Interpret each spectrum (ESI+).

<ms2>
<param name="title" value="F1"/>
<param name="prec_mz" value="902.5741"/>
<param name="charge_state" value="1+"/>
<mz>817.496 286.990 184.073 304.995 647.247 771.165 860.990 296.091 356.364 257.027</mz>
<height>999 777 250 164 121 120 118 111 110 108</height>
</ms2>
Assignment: Ion formula C47H85NO13P+; adduct and structure open. This ion alone may not settle the call. tR 44.6 min.

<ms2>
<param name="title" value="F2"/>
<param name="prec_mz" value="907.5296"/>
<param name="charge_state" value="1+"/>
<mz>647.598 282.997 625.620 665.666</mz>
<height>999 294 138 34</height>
<label>"C42H79O4+" "C9H9NaO7P+" "" ""</label>
</ms2>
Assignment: Likely formula C47H81O13P ([M+Na]+, ion C47H81NaO13P+). This scan alone may not settle the call. tR 44.7 min.

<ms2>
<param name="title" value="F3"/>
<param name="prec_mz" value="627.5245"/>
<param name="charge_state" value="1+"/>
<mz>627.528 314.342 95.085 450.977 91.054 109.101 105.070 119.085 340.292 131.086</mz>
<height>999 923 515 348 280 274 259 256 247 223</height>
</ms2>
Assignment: Tentative composition C41H69O4+. What was isolated is the M+2 isotope of that ion. tR 45.0 min.

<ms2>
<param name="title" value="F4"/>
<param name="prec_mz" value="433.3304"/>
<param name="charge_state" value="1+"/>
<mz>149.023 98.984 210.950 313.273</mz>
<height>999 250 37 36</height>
<label>"C8H5O3+" "" "" ""</label>
</ms2>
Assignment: Tentative composition C27H45O4+. tR 45.2 min.
Candidates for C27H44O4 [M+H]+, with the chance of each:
- 2-O-decyl 1-O-nonyl benzene-1,2-dicarboxylate, CCCCCCCCCCOC(=O)c1ccccc1C(=O)OCCCCCCCCC (0.16)
- none of these (0.84)

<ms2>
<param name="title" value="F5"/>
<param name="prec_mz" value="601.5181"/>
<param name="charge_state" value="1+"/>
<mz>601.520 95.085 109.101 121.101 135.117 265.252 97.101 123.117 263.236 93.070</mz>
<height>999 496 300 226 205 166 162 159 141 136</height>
<label>"C39H69O4+ precursor" "C7H11+" "C8H13+" "C9H13+" "C10H15+" "C18H33O+" "C7H13+" "C9H15+" "C18H31O+" "C7H9+"</label>
</ms2>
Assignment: Likely formula C39H70O5 ([M+H-H2O]+, ion C39H69O4+). tR 45.6 min.

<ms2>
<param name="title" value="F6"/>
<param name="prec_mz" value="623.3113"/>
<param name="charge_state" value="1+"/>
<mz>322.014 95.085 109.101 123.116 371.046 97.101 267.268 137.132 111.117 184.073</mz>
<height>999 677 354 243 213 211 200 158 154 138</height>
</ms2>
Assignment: Candidate ion formulas, none certain: C38H43N2O6+ (76% of fragment height). Small ions: 137.132 C10H17+, 123.116 C9H15+, 111.117 C8H15+, 109.101 C8H13+, 97.101 C7H13+, 95.085 C7H11+. tR 45.7 min.

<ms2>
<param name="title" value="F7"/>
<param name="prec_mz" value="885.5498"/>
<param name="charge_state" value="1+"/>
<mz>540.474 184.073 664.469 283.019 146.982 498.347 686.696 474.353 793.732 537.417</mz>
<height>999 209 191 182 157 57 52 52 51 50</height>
<label>"" "C9H12O4+•" "" "" "" "" "" "" "" "C32H57O6+"</label>
</ms2>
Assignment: Tentatively the lipid PI 38:5 (C47H81O13P, [M+H]+). This scan alone may not settle the call. tR 45.8 min.

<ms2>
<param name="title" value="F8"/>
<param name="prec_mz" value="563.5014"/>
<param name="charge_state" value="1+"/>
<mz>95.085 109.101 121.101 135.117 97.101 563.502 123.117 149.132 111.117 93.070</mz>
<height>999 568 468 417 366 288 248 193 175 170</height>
<label>"C7H11+" "C8H13+" "C9H13+" "C10H15+" "C7H13+" "C36H67O4+ precursor" "C9H15+" "C11H17+" "C8H15+" "C7H9+"</label>
</ms2>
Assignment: Tentative composition C36H67O4+. tR 46.0 min.

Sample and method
Organism or sample type: Homo sapiens
MS platform: LTQ Orbitrap Velos
Time: 0 hours
Method: lipidomics, positive mode
Treatment: mock infection
Material: Calu-3 2B4 cells
Dataset: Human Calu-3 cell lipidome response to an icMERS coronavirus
